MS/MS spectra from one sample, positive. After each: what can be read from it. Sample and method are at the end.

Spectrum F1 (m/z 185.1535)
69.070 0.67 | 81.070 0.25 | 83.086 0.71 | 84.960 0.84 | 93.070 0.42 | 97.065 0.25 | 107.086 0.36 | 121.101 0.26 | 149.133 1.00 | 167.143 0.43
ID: [M+H]+ of C11H20O2; probably delta-Undecalactone, CCCCCCC1CCCC(=O)O1 or a near isomer. It comes off at 3.8 min.
Annotated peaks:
- 69.070 = C5H9+
- 81.070 = C6H9+
- 83.086 = C6H11+
- 93.070 = C7H9+ (C4H12O2 lost)
- 97.065 = C6H9O+ (C5H12O lost)
- 107.086 = C8H11+ (C3H10O2 lost)
- 121.101 = C9H13+ (C2H8O2 lost)
- 149.133 = C11H17+ (2 H2O lost)
- 167.143 = C11H19O+ (H2O lost)
Possible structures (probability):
- delta-Undecalactone, CCCCCCC1CCCC(=O)O1 as [M+H]+, p=0.31
- 11-hydroxyundecanoic acid, O=C(O)CCCCCCCCCCO as [M+H-H2O]+, p=0.06
- CCCCCCC1(C)CCC(=O)O1 as [M+H]+, p=0.04
- none of these, p=0.59

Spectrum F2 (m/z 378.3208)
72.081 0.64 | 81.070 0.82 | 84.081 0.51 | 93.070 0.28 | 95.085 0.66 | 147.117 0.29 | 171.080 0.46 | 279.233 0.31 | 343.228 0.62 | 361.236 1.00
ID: Best ion formula, uncertain: C20H44NO5+. A better scan would help confirm this. It comes off at 3.8 min.
Annotated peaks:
- 81.070 = C6H9+
- 93.070 = C7H9+
- 95.085 = C7H11+
- 147.117 = C11H15+
- 279.233 = C18H31O2+ (C2H13NO3 lost)

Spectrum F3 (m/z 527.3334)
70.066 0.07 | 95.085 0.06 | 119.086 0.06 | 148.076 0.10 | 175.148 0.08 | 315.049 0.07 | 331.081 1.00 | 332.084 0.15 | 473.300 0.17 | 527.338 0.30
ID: Best ion formula, uncertain: C27H47N2O8+. A better scan would help confirm this. Much of the strong signal is not assigned to this ion. It comes off at 3.8 min.

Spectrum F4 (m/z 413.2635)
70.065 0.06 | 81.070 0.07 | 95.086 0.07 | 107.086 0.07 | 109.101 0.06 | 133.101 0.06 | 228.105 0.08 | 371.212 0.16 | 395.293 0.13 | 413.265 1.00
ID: Fragments with one fitting formula: 133.101 C10H13+, 109.101 C8H13+, 107.086 C8H11+, 95.086 C7H11+, 81.070 C6H9+, 70.065 C4H8N+. Commonly read as 70.065 (proline immonium), though other structures fit. It comes off at 3.8 min.

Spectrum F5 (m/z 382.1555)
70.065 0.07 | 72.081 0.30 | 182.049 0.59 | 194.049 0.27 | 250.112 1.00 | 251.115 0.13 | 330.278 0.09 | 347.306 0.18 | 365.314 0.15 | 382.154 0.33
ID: [M+H]+ of C16H23N5O4S, probably CSc1nc(NCC=C(C)C)c2ncn(C3OC(CO)C(O)C3O)c2n1. It comes off at 3.7 min.
Annotated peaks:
- 70.065 = C4H8N+
- 72.081 = C4H10N+
- 250.112 = C11H16N5S+ (piece *n1cnc2c(NCC=C(C)C)nc(SC)nc21)
- 382.154 = C16H24N5O4S+ precursor
Possible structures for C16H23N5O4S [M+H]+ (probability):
- CSc1nc(NCC=C(C)C)c2ncn(C3OC(CO)C(O)C3O)c2n1, p=0.71
- none of these, p=0.29

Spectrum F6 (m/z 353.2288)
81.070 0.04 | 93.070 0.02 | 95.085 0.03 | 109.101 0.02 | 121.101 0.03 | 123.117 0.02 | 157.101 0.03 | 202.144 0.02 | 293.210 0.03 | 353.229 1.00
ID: Fragments with one fitting formula: 157.101 C12H13+, 123.117 C9H15+, 121.101 C9H13+, 109.101 C8H13+, 95.085 C7H11+, 93.070 C7H9+, 81.070 C6H9+. It comes off at 3.8 min.

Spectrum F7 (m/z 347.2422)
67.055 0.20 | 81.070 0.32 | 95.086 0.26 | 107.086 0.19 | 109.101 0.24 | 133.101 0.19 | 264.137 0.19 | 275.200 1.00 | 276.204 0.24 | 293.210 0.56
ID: C18H35O6+; most likely C18H34O6 as [M+H]+. No structure assigned. Class: Fatty Acyls. It comes off at 3.6 min.
Annotated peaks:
- 67.055 = C5H7+
- 81.070 = C6H9+
- 95.086 = C7H11+
- 107.086 = C8H11+
- 109.101 = C8H13+
- 133.101 = C10H13+
- 275.200 = C18H27O2+ (H8O4 lost)
- 293.210 = C18H29O3+ (3 H2O lost)
Possible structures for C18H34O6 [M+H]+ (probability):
- Phloionic acid, O=C(O)CCCCCCCC(O)C(O)CCCCCCCC(=O)O, p=0.30
- none of these, p=0.70

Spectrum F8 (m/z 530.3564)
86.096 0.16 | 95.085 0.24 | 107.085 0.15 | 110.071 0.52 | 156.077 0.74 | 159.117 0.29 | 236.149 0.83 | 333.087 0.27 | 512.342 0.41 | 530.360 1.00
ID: [M+H]+ of C30H47N3O5; a weak lead is His-CDCA, CC(CCC(=O)NC(Cc1cnc[nH]1)C(=O)O)C1CCC2C3C(O)CC4CC(O)CCC4(C)C3CCC12C or something close to it. Class: Steroids and steroid derivatives. It comes off at 3.8 min.
Annotated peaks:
- 86.096 = C5H12N+
- 95.085 = C7H11+
- 107.085 = C8H11+
- 110.071 = C5H8N3+
- 156.077 = C6H10N3O2+
- 159.117 = C12H15+
- 236.149 = C10H22NO5+
- 530.360 = C30H48N3O5+ precursor

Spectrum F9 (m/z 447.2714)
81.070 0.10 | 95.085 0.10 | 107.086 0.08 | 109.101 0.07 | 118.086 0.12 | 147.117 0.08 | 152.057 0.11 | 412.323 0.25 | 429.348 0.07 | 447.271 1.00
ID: Fragments with one fitting formula: 147.117 C11H15+, 118.086 C5H12NO2+, 109.101 C8H13+, 107.086 C8H11+, 95.085 C7H11+, 81.070 C6H9+. It comes off at 3.8 min.

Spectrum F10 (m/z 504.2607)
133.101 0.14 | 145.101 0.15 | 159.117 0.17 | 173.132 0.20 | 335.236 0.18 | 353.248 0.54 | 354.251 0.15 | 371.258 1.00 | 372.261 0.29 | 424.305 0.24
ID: Composition C24H42NO8S+; not identified further. It comes off at 3.6 min.

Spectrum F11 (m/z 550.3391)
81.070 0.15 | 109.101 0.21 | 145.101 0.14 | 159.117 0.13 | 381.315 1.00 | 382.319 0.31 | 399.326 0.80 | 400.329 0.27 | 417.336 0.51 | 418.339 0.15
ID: C27H52NO8S+; most likely C27H48O8S as [M+NH4]+. No structure assigned. It comes off at 3.8 min.

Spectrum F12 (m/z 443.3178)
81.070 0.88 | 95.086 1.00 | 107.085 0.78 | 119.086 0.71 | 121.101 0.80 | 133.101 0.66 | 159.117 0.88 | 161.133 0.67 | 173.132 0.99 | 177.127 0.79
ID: Fragments with one fitting formula: 173.132 C13H17+, 161.133 C12H17+, 159.117 C12H15+, 121.101 C9H13+, 119.086 C9H11+, 107.085 C8H11+, 95.086 C7H11+, 81.070 C6H9+. It comes off at 3.6 min.

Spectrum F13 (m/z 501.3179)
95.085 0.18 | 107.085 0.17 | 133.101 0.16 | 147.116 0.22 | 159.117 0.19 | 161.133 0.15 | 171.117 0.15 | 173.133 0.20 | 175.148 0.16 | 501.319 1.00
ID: Fragments with one fitting formula: 173.133 C13H17+, 171.117 C13H15+, 161.133 C12H17+, 159.117 C12H15+, 147.116 C11H15+, 133.101 C10H13+, 107.085 C8H11+, 95.085 C7H11+. It comes off at 3.8 min.

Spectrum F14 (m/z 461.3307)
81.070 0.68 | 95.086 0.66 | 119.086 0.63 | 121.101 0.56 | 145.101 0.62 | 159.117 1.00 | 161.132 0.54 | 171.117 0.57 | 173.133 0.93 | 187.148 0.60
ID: Fragments with one fitting formula: 173.133 C13H17+, 171.117 C13H15+, 161.132 C12H17+, 159.117 C12H15+, 145.101 C11H13+, 121.101 C9H13+, 119.086 C9H11+, 95.086 C7H11+, 81.070 C6H9+. It comes off at 3.6 min.

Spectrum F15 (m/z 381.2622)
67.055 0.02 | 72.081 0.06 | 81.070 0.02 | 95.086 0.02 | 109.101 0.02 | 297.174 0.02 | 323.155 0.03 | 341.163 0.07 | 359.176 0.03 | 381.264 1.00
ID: Best ion formula, uncertain: C22H37O5+. A better scan would help confirm this. It comes off at 3.8 min.

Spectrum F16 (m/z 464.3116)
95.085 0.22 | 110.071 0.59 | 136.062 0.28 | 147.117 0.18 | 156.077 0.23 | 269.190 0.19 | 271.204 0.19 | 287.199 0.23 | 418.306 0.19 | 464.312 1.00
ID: Composition C25H42N3O5+; not identified further. A better scan would help confirm this. It comes off at 3.7 min.
Annotated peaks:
- 95.085 = C7H11+
- 110.071 = C5H8N3+
- 147.117 = C11H15+
- 156.077 = C6H10N3O2+
- 269.190 = C19H25O+
- 418.306 = C24H40N3O3+ (CH2O2 lost)
- 464.312 = C25H42N3O5+ precursor

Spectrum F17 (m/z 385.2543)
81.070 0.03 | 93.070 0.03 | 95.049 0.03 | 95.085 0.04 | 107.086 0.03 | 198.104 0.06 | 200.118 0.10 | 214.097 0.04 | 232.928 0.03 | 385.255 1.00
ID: Fragments with one fitting formula: 107.086 C8H11+, 95.085 C7H11+, 93.070 C7H9+, 81.070 C6H9+. It comes off at 3.6 min.

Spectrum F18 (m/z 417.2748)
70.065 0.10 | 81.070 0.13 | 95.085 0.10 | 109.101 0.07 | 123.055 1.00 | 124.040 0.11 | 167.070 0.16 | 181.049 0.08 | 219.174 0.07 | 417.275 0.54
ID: Fragments with one fitting formula: 109.101 C8H13+, 95.085 C7H11+, 81.070 C6H9+, 70.065 C4H8N+. Formula candidates: C24H37N2O4+, score 0.30. It comes off at 3.6 min.

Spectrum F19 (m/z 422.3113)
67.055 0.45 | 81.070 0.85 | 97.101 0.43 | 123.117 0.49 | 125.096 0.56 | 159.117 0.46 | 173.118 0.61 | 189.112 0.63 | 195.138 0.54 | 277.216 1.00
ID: Probably MG 18:1;O3, C21H40O7, as [M+NH4]+. It comes off at 3.7 min.
Annotated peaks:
- 67.055 = C5H7+
- 81.070 = C6H9+
- 97.101 = C7H13+
- 123.117 = C9H15+
- 125.096 = C8H13O+
- 159.117 = C12H15+
- 173.118 = C9H17O3+
- 189.112 = C9H17O4+
- 195.138 = C12H19O2+
- 277.216 = C18H29O2+

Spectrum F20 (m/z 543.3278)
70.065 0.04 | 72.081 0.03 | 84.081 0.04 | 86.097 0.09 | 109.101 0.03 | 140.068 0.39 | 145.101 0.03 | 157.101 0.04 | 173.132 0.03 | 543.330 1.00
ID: Fragments with one fitting formula: 173.132 C13H17+, 157.101 C12H13+, 145.101 C11H13+, 109.101 C8H13+, 86.097 C5H12N+, 84.081 C5H10N+, 72.081 C4H10N+, 70.065 C4H8N+. Commonly read as 86.097 (leucine or isoleucine immonium), though other structures fit. It comes off at 3.7 min.

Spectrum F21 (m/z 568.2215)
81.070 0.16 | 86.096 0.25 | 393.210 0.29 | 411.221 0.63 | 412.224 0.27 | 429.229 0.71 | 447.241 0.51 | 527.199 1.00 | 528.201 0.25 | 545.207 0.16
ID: Fragments with one fitting formula: 86.096 C5H12N+, 81.070 C6H9+. Commonly read as 86.096 (leucine or isoleucine immonium), though other structures fit. It comes off at 3.8 min.

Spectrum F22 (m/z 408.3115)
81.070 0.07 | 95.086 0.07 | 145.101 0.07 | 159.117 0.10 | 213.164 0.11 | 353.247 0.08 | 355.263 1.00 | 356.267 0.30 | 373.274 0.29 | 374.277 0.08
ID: [M+NH4]+ of C24H38O4; a weak lead is 7alpha-hydroxy-3-oxo-5beta-cholan-24-oate, CC(CCC(=O)O)C1CCC2C3C(O)CC4CC(=O)CCC4(C)C3CCC12C or something close to it. Class: Steroids and steroid derivatives. It comes off at 3.7 min.
Annotated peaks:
- 81.070 = C6H9+
- 95.086 = C7H11+
- 145.101 = C11H13+
- 159.117 = C12H15+
- 213.164 = C16H21+
- 355.263 = C24H35O2+ (2 H2O + NH3 lost)
- 373.274 = C24H37O3+ (H2O + NH3 lost)
Possible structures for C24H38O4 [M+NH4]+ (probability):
- Apocholic acid, CC(CCC(=O)O)C1CCC2=C3CCC4CC(O)CCC4(C)C3CC(O)C21C, p=0.30
- 7alpha-hydroxy-3-oxo-5beta-cholan-24-oate, CC(CCC(=O)O)C1CCC2C3C(O)CC4CC(=O)CCC4(C)C3CCC12C, p=0.12
- none of these, p=0.58

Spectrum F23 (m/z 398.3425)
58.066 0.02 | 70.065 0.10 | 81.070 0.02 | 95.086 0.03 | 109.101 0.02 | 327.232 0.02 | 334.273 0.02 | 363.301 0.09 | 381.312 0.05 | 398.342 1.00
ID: C27H44NO+; most likely C27H43NO as [M+H]+. No structure assigned. It comes off at 3.9 min.
Annotated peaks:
- 58.066 = C3H8N+
- 70.065 = C4H8N+
- 81.070 = C6H9+
- 95.086 = C7H11+
- 109.101 = C8H13+
- 381.312 = C27H41O+ (NH3 lost)
- 398.342 = C27H44NO+ precursor
Possible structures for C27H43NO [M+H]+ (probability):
- Solanidine, CC1CCC2C(C)C3C(CC4C5CC=C6CC(O)CCC6(C)C5CCC43C)N2C1, p=0.18
- none of these, p=0.82

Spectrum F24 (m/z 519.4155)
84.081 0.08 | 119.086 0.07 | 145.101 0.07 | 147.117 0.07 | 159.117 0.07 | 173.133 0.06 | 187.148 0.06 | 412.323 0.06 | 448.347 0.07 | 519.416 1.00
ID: C31H55N2O4+; most likely C31H54N2O4 as [M+H]+. No structure assigned. A better scan would help confirm this. It comes off at 3.6 min.
Annotated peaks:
- 84.081 = C5H10N+
- 119.086 = C9H11+
- 145.101 = C11H13+
- 147.117 = C11H15+
- 159.117 = C12H15+
- 173.133 = C13H17+
- 187.148 = C14H19+
- 519.416 = C31H55N2O4+ precursor

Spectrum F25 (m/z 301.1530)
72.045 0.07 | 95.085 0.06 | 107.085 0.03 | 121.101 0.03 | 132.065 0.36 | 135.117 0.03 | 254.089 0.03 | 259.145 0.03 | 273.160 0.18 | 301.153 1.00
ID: Best ion formula, uncertain: C17H21N2O3+. May be an in-source fragment. It comes off at 3.8 min.
Annotated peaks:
- 72.045 = C3H6NO+
- 95.085 = C7H11+
- 107.085 = C8H11+
- 121.101 = C9H13+
- 132.065 = C5H10NO3+
- 135.117 = C10H15+
- 259.145 = C15H19N2O2+ (C2H2O lost)
- 273.160 = C16H21N2O2+ (CO lost)
- 301.153 = C17H21N2O3+ precursor

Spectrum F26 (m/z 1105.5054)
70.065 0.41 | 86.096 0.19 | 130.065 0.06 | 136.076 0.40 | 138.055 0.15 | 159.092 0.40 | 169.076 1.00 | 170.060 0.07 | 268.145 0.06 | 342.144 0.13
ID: C55H69N12O13+; most likely C55H68N12O13 as [M+H]+. No structure assigned. It comes off at 3.7 min.
Annotated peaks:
- 70.065 = C4H8N+
- 86.096 = C5H12N+
- 130.065 = C9H8N+
- 136.076 = C8H10NO+
- 138.055 = C7H8NO2+
- 159.092 = C10H11N2+
- 169.076 = C11H9N2+
- 170.060 = C11H8NO+
- 268.145 = C16H18N3O+

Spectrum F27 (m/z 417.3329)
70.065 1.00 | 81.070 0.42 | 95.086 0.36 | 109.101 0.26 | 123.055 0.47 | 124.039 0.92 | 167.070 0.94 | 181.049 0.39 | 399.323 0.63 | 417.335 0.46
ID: Precursor loses H2O to 399.323. Fragments with one fitting formula: 109.101 C8H13+, 95.086 C7H11+, 81.070 C6H9+, 70.065 C4H8N+. Commonly read as 70.065 (proline immonium), though other structures fit. It comes off at 3.6 min.

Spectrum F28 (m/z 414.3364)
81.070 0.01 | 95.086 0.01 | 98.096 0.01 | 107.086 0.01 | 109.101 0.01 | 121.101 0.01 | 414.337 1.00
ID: C27H44NO2+; most likely C27H43NO2 as [M+H]+. No structure assigned. It comes off at 3.6 min.
Annotated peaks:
- 81.070 = C6H9+
- 95.086 = C7H11+
- 98.096 = C6H12N+
- 107.086 = C8H11+
- 109.101 = C8H13+
- 121.101 = C9H13+
- 414.337 = C27H44NO2+ precursor
Possible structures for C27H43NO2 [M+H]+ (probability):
- Ebeiedinone, CC1CCC2C(C)C3CCC4C(CC5C4CC(=O)C4CC(O)CCC45C)C3CN2C1, p=0.18
- Petiline, CC1CCC(C(C)C2CCC3C4CC(=O)C5CC(O)CCC5(C)C4CCC23C)=NC1, p=0.14
- none of these, p=0.68

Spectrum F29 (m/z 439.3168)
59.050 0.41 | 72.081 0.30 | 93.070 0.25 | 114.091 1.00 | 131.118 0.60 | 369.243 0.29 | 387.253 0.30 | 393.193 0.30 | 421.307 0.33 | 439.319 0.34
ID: Precursor loses H2O to 421.307. Formula candidates: C24H43N2O5+, score 0.78. Top candidate: [M+H]+ of C24H42N2O5. Under C24H43N2O5+: peaks explained: 421.307 C24H41N2O4+, 131.118 C6H15N2O+, 114.091 C6H12NO+, 93.070 C7H9+, 72.081 C4H10N+, 59.050 C3H7O+. It comes off at 3.7 min.

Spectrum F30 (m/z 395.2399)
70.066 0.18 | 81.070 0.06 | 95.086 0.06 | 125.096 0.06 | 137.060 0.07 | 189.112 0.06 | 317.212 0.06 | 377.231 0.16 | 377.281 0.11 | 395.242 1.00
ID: Precursor loses H2O to 377.231. Fragments with one fitting formula: 95.086 C7H11+, 81.070 C6H9+, 70.066 C4H8N+. Commonly read as 70.066 (proline immonium), though other structures fit. It comes off at 3.8 min.

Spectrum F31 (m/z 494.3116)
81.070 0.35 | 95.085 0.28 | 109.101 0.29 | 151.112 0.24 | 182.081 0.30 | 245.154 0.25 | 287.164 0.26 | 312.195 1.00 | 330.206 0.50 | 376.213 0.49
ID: C27H44NO7+; most likely C27H43NO7 as [M+H]+. No structure assigned. A better scan would help confirm this. It comes off at 3.6 min.
Annotated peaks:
- 81.070 = C6H9+
- 95.085 = C7H11+
- 109.101 = C8H13+
- 151.112 = C10H15O+
- 182.081 = C9H12NO3+
- 245.154 = C16H21O2+
- 287.164 = C18H23O3+
- 312.195 = C17H28O5+•
- 330.206 = C20H28NO3+
- 376.213 = C21H30NO5+

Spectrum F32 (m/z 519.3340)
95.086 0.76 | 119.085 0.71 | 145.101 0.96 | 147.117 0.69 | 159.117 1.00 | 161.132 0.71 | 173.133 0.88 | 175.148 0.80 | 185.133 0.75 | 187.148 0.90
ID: Best ion formula, uncertain: C30H47O7+. It comes off at 3.6 min.
Annotated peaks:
- 95.086 = C7H11+
- 119.085 = C9H11+
- 145.101 = C11H13+
- 147.117 = C11H15+
- 159.117 = C12H15+
- 161.132 = C12H17+
- 173.133 = C13H17+
- 175.148 = C13H19+
- 185.133 = C14H17+
- 187.148 = C14H19+

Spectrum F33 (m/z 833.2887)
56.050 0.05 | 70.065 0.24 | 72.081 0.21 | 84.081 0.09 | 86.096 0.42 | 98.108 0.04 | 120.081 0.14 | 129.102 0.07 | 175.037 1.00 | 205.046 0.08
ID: Fragments with one fitting formula: 86.096 C5H12N+, 84.081 C5H10N+, 72.081 C4H10N+, 70.065 C4H8N+. Commonly read as 86.096 (leucine or isoleucine immonium), 70.065 (proline immonium), though other structures fit. It comes off at 3.6 min.

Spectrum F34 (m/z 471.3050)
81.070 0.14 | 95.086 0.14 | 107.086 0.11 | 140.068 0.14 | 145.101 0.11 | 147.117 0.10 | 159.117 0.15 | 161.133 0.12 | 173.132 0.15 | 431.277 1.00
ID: Formula candidates: C24H43N2O7+, score 0.58. Top candidate: [M+H]+ of C24H42N2O7. Under C24H43N2O7+: peaks explained: 431.277 C21H39N2O7+, 173.132 C13H17+, 161.133 C12H17+, 159.117 C12H15+, 147.117 C11H15+, 145.101 C11H13+, 107.086 C8H11+, 95.086 C7H11+, 81.070 C6H9+. It comes off at 3.9 min.

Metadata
Organism or sample type: Mus musculus
Acquired on: Q Exactive
Strain: C57BL/6N
Method: C18 UHPLC, Q Exactive, positive mode
Material: feces
Dataset: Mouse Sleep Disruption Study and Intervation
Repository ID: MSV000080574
